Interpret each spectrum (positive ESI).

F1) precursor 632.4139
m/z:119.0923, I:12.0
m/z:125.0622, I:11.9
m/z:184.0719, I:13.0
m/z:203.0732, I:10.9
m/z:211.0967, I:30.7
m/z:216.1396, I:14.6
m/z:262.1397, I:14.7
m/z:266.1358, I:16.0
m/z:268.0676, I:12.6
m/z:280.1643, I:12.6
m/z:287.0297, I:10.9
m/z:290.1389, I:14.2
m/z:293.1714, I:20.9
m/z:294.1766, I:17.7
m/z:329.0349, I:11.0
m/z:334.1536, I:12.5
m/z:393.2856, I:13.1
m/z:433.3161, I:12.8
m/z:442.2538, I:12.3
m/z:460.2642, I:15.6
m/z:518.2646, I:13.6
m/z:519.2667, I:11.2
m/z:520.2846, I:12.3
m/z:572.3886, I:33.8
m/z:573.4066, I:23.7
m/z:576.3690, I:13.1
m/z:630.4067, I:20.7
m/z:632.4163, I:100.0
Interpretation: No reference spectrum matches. No formula scored well. Retention 8.2 min.

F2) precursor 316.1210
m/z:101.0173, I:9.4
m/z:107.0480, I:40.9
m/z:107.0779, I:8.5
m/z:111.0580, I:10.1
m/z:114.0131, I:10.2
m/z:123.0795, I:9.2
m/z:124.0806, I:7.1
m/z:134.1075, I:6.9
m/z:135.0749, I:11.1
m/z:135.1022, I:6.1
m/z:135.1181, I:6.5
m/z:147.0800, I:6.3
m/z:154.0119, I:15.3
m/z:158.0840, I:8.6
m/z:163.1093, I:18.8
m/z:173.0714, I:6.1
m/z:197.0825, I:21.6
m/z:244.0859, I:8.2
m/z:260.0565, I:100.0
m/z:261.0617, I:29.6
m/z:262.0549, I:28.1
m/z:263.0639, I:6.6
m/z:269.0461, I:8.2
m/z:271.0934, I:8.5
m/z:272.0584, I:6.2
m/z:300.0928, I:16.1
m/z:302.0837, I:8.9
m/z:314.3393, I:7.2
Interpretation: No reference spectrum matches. No formula scored well. Low-mass fragments fit 135.1181 C10H15+. Retention 8.2 min.

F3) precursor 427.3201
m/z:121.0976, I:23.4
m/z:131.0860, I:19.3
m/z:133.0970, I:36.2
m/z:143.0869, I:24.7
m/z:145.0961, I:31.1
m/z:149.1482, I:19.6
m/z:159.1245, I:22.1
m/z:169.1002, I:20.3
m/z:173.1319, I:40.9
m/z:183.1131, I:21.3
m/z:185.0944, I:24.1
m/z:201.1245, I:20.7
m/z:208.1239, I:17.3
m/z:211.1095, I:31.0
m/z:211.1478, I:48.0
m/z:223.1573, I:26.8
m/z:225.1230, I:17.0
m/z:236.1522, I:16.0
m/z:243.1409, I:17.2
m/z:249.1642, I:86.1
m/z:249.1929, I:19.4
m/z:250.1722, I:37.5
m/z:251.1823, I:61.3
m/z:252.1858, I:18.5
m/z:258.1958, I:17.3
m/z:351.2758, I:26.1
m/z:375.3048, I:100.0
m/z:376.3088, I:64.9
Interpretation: Ion formula probably C28H43O3+. Much of the strong signal is not assigned to this ion. Retention 8.0 min.

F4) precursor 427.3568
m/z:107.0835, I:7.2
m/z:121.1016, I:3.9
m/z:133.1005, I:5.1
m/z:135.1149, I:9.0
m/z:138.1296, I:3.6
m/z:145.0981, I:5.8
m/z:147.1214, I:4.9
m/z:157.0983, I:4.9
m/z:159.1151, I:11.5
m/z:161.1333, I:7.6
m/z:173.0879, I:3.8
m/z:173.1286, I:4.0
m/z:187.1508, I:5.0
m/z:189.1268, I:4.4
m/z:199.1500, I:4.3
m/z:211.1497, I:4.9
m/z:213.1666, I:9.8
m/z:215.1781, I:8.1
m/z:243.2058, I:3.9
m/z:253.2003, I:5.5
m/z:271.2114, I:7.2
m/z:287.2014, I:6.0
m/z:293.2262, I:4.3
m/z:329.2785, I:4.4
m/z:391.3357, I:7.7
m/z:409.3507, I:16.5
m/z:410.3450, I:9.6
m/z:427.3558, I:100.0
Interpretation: Composition C29H47O2+; not identified further. Retention 8.5 min.

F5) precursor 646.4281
m/z:115.0718, I:15.2
m/z:149.1300, I:20.0
m/z:150.0939, I:19.8
m/z:154.1213, I:17.8
m/z:163.0809, I:14.9
m/z:176.1490, I:17.8
m/z:209.1380, I:15.8, label:C9H21O5+
m/z:216.1741, I:14.9, label:C15H22N+
m/z:223.0902, I:21.8
m/z:234.1529, I:42.0
m/z:236.1532, I:16.7
m/z:256.1376, I:15.1, label:C9H22NO7+
m/z:262.1432, I:19.4
m/z:280.1565, I:60.7, label:C15H22NO4+
m/z:302.1329, I:21.3
m/z:323.2075, I:14.5, label:C15H31O7+
m/z:362.1629, I:15.8
m/z:472.2748, I:24.2
m/z:474.2810, I:53.0, label:C25H41NNaO6+
m/z:480.3716, I:15.6
m/z:534.3133, I:25.5
m/z:584.3775, I:18.7
m/z:586.4097, I:57.6
m/z:587.4061, I:20.9
m/z:588.4362, I:16.3
m/z:599.4882, I:17.1
m/z:644.4092, I:43.3
m/z:646.4276, I:100.0, label:C35H61NNaO8+ precursor
Interpretation: Likely formula C35H61NO8 ([M+Na]+, ion C35H61NNaO8+). This scan alone may not settle the call. Estimated probability 0.71. Retention 8.3 min.

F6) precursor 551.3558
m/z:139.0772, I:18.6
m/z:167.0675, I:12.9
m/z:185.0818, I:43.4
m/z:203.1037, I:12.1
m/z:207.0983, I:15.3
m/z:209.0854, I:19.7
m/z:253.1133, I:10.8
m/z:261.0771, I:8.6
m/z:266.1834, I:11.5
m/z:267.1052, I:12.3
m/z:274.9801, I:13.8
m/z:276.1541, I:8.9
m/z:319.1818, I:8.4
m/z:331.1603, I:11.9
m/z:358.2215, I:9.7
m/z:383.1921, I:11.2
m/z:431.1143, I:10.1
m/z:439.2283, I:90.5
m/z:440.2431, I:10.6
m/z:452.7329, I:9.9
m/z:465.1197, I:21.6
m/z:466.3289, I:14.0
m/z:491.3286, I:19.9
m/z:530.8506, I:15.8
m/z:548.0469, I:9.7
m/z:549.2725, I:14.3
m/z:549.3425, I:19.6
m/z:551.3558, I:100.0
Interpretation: Ion formula probably C29H52NaO8+. This scan alone may not settle the call. Retention 8.1 min.

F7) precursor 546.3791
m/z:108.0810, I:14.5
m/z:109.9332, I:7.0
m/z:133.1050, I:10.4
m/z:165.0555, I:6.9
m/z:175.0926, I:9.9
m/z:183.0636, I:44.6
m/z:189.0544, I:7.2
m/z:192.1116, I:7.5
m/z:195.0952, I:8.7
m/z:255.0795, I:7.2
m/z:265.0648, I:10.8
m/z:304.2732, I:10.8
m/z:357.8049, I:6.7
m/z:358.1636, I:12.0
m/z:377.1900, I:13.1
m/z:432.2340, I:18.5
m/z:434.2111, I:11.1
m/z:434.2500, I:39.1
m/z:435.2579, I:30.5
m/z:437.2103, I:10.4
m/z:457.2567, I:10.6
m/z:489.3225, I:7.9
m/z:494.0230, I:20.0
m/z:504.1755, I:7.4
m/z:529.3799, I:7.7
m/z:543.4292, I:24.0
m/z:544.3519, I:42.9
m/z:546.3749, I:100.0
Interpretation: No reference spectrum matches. No formula scored well. Low-mass fragments fit 108.0810 C7H10N+. Retention 8.2 min.

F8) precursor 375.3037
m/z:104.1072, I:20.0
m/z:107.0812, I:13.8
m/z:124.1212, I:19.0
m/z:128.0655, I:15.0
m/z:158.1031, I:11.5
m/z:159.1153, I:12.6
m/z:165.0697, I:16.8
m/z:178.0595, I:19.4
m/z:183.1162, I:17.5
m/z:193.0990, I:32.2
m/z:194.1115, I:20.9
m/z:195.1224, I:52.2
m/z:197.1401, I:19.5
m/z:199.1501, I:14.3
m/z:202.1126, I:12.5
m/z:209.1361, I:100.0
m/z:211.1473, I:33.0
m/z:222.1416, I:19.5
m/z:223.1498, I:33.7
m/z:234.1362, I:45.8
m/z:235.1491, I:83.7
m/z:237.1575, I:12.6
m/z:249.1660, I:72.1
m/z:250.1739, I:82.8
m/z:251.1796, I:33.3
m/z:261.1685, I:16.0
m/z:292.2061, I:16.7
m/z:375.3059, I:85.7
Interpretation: Ion formula probably C28H39+. This ion alone may not settle the call. Retention 8.0 min.

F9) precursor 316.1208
m/z:105.0689, I:7.4, label:C8H9+
m/z:107.0471, I:41.2
m/z:107.0859, I:3.8
m/z:108.0476, I:8.6
m/z:119.0865, I:4.2, label:C9H11+
m/z:123.0788, I:10.5
m/z:126.0092, I:8.3, label:C6H5ClN+
m/z:126.1251, I:4.5
m/z:135.0767, I:3.9
m/z:135.1138, I:9.3
m/z:148.0892, I:8.2
m/z:154.0168, I:20.4, label:C6H5ClN3+ from *n1nc2ccc(Cl)cc2n1
m/z:163.1082, I:8.0
m/z:164.1126, I:4.4
m/z:182.0628, I:4.1
m/z:196.0762, I:6.6, label:C13H10NO+
m/z:197.0816, I:21.8
m/z:198.0872, I:4.1
m/z:254.2093, I:4.0
m/z:260.0573, I:100.0, label:C13H11ClN3O+ from *c1cc(C)cc(-n2nc3ccc(Cl)cc3n2)c1O
m/z:260.1017, I:6.1
m/z:261.0594, I:14.1
m/z:262.0558, I:42.7
m/z:272.0677, I:3.7
m/z:274.0781, I:4.1
m/z:300.0927, I:17.1
m/z:302.0893, I:5.3
m/z:316.1223, I:61.7, label:C17H19ClN3O+ precursor
Interpretation: Likely Bumetrizole, Cc1cc(-n2nc3ccc(Cl)cc3n2)c(O)c(C(C)(C)C)c1 (C17H18ClN3O, [M+H]+). Likely class: Azoles. Estimated probability 0.86. Retention 8.3 min.
Possible structures for C17H18ClN3O [M+H]+ (probability): Bumetrizole, Cc1cc(-n2nc3ccc(Cl)cc3n2)c(O)c(C(C)(C)C)c1 0.86 | none of these 0.14

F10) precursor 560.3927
m/z:113.1306, I:4.1
m/z:121.0279, I:11.2, label:C7H5O2+
m/z:161.1246, I:4.8
m/z:175.0670, I:7.4
m/z:177.0889, I:17.2, label:C9H14NaO2+
m/z:177.1426, I:5.8
m/z:178.0949, I:4.8
m/z:181.1216, I:18.1, label:C11H17O2+
m/z:188.0573, I:5.0
m/z:199.0954, I:4.3
m/z:205.2007, I:4.3
m/z:208.1263, I:10.4
m/z:221.0877, I:7.0
m/z:235.0926, I:5.0, label:C11H16NaO4+
m/z:236.1274, I:25.3
m/z:236.9713, I:6.2
m/z:237.1328, I:10.7
m/z:276.1280, I:4.5
m/z:336.1443, I:18.1, label:C15H23NNaO6+
m/z:446.2511, I:6.0, label:C23H37NNaO6+
m/z:448.2676, I:45.2, label:C23H39NNaO6+
m/z:448.3348, I:6.5
m/z:449.2634, I:10.7
m/z:472.2731, I:4.4
m/z:507.8340, I:4.4
m/z:514.4365, I:5.3
m/z:558.3747, I:12.6
m/z:560.3913, I:100.0, label:C31H55NNaO6+ precursor
Interpretation: Likely formula C31H55NO6 ([M+Na]+, ion C31H55NNaO6+). This scan alone may not settle the call. Estimated probability 0.78. Retention 8.3 min.

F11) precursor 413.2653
m/z:95.0811, I:9.6
m/z:107.0851, I:13.8, label:C8H11+
m/z:133.1010, I:7.2, label:C10H13+
m/z:147.1172, I:9.4, label:C11H15+
m/z:149.1362, I:7.2
m/z:155.0901, I:6.3
m/z:169.0979, I:8.0
m/z:189.0168, I:29.9
m/z:189.1268, I:13.4, label:C13H17O+
m/z:189.1577, I:6.9
m/z:203.1805, I:6.6, label:C15H23+
m/z:208.2115, I:5.2
m/z:213.1653, I:5.3, label:C16H21+
m/z:214.1276, I:4.4
m/z:225.1452, I:8.4, label:C11H22NaO3+
m/z:257.1852, I:8.8, label:C16H26NaO+
m/z:282.1399, I:5.5
m/z:297.2585, I:4.9, label:C22H33+
m/z:301.1429, I:83.2, label:C16H22NaO4+
m/z:302.1501, I:13.2
m/z:303.1402, I:7.3
m/z:355.3082, I:6.9
m/z:397.2339, I:6.2, label:C23H34NaO4+ loss of CH4
m/z:397.3429, I:3.3
m/z:411.3440, I:12.6
m/z:413.2690, I:100.0, label:C24H38NaO4+ precursor
Interpretation: [M+Na]+ of C24H38O4; a weak lead is Dioctyl Phthalate, CCCCCCCCOC(=O)c1ccccc1C(=O)OCCCCCCCC or something close to it. Likely class: Benzene and substituted derivatives. Estimated probability 0.55. Retention 8.4 min.
Possible structures for C24H38O4 [M+Na]+ (probability): Dioctyl Phthalate, CCCCCCCCOC(=O)c1ccccc1C(=O)OCCCCCCCC 0.34 | Diisooctyl phthalate, CC(C)CCCCCOC(=O)c1ccccc1C(=O)OCCCCCC(C)C 0.07 | 2-O-(2-ethylhexyl) 1-O-octyl benzene-1,2-dicarboxylate, CCCCCCCCOC(=O)c1ccccc1C(=O)OCC(CC)CCCC 0.03 | CCCCCCC(C)OC(=O)c1ccccc1C(=O)OC(C)CCCCCC 0.03 | none of these 0.53

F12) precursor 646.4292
m/z:152.9872, I:7.3
m/z:177.0556, I:6.1, label:C10H9O3+
m/z:186.1161, I:5.4
m/z:189.1270, I:5.4, label:C13H17O+
m/z:206.7972, I:5.9
m/z:207.1374, I:5.8, label:C13H19O2+
m/z:216.0980, I:7.9, label:C11H15NNaO2+
m/z:217.1380, I:5.5
m/z:219.1275, I:6.1
m/z:234.1459, I:26.0, label:C12H21NNaO2+
m/z:235.1484, I:8.4
m/z:262.1436, I:19.3, label:C15H20NO3+
m/z:281.1593, I:6.1, label:C12H25O7+
m/z:302.1366, I:15.0
m/z:337.2575, I:6.4, label:C17H37O6+
m/z:362.1555, I:12.2, label:C17H25NNaO6+
m/z:363.1129, I:6.1
m/z:392.2133, I:5.9
m/z:474.2823, I:13.7, label:C25H41NNaO6+
m/z:534.3071, I:9.5, label:C27H45NNaO8+
m/z:535.3060, I:8.9
m/z:545.3459, I:5.6
m/z:586.4156, I:8.9
m/z:589.3835, I:6.3
m/z:590.4113, I:6.8
m/z:604.3581, I:7.7
m/z:644.4197, I:5.6
m/z:646.4300, I:100.0, label:C35H61NNaO8+ precursor
Interpretation: Ion formula probably C35H61NNaO8+. This scan alone may not settle the call. Estimated probability 0.74. Retention 8.3 min.

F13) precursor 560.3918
m/z:107.0504, I:5.6, label:C7H7O+
m/z:163.1087, I:6.4, label:C9H16NaO+
m/z:181.1226, I:4.8, label:C11H17O2+
m/z:190.1216, I:14.0
m/z:197.0800, I:18.3
m/z:197.1104, I:3.3
m/z:201.1609, I:3.1
m/z:208.1402, I:7.2
m/z:209.1265, I:3.2
m/z:234.1090, I:4.6, label:C11H17NNaO3+
m/z:236.1295, I:8.4, label:C13H18NO3+
m/z:254.1357, I:20.3, label:C11H21NNaO4+
m/z:255.1459, I:4.9
m/z:265.1766, I:3.3, label:C14H26NaO3+
m/z:276.1123, I:3.6
m/z:303.1546, I:3.8, label:C16H24NaO4+
m/z:305.1672, I:6.8
m/z:306.1798, I:3.3
m/z:358.1904, I:3.3
m/z:388.2464, I:34.1, label:C21H35NNaO4+
m/z:446.2537, I:10.7, label:C23H37NNaO6+
m/z:448.2693, I:11.8, label:C23H39NNaO6+
m/z:449.2658, I:7.3
m/z:500.3752, I:51.4, label:C31H50NO4+ loss of H5NaO2
m/z:501.3678, I:14.5
m/z:551.5189, I:3.3
m/z:558.3748, I:16.1
m/z:560.3939, I:100.0, label:C31H55NNaO6+ precursor
Interpretation: Likely formula C31H55NO6 ([M+Na]+, ion C31H55NNaO6+). Estimated probability 0.80. Retention 8.4 min.

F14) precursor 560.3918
m/z:121.1017, I:4.6, label:C9H13+
m/z:148.1084, I:3.0, label:C8H15NNa+
m/z:162.1268, I:2.7, label:C11H16N+
m/z:163.1095, I:4.8, label:C9H16NaO+
m/z:190.1041, I:2.9
m/z:190.1270, I:7.7
m/z:191.1184, I:3.2
m/z:208.1306, I:4.6, label:C10H19NNaO2+
m/z:216.0981, I:3.3, label:C11H15NNaO2+
m/z:218.1182, I:4.8, label:C13H16NO2+
m/z:236.1272, I:27.0
m/z:237.1490, I:2.9, label:C14H21O3+
m/z:254.1381, I:15.2
m/z:289.1927, I:3.4
m/z:303.1591, I:6.0, label:C18H23O4+
m/z:305.1753, I:5.8, label:C18H25O4+
m/z:306.1734, I:5.8
m/z:336.1400, I:5.5, label:C15H23NNaO6+
m/z:386.2343, I:4.3
m/z:388.2434, I:18.8, label:C21H35NNaO4+
m/z:389.2468, I:5.5
m/z:448.2664, I:38.7, label:C23H39NNaO6+
m/z:449.2556, I:4.6
m/z:498.3567, I:5.2
m/z:500.3695, I:27.3, label:C29H51NNaO4+ loss of C2H4O2
m/z:501.3737, I:11.0
m/z:558.3798, I:3.1
m/z:560.3915, I:100.0, label:C31H55NNaO6+ precursor
Interpretation: Likely formula C31H55NO6 ([M+Na]+, ion C31H55NNaO6+). Estimated probability 0.80. Retention 8.4 min.

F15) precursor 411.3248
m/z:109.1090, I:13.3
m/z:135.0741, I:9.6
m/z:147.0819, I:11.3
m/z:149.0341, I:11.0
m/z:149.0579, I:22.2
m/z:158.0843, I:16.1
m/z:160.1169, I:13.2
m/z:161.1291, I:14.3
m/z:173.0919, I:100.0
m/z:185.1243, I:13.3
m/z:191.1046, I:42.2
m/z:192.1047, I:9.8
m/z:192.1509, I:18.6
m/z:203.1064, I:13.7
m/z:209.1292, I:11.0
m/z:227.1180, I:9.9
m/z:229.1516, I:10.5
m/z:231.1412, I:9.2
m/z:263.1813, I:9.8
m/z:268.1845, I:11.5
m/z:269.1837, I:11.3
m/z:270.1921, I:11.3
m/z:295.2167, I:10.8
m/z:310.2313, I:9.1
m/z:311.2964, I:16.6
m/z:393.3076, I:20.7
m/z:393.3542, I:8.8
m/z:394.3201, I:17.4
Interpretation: Ion formula probably C28H43O2+. Much of the strong signal is not assigned to this ion. Retention 7.8 min.

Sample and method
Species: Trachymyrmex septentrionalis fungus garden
Instrument: maXis
This injection: latitude and longitude as deposited: 30.34 N, 84.25 W; extract: dichloromethane-methanol 2:1; material: fungus garden; method: reverse phase C18, ESI positive, maXis Q-TOF
Study: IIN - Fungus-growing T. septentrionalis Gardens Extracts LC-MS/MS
Keywords: Trachymyrmex septentrionalis, Fungus-growing ants
Accession: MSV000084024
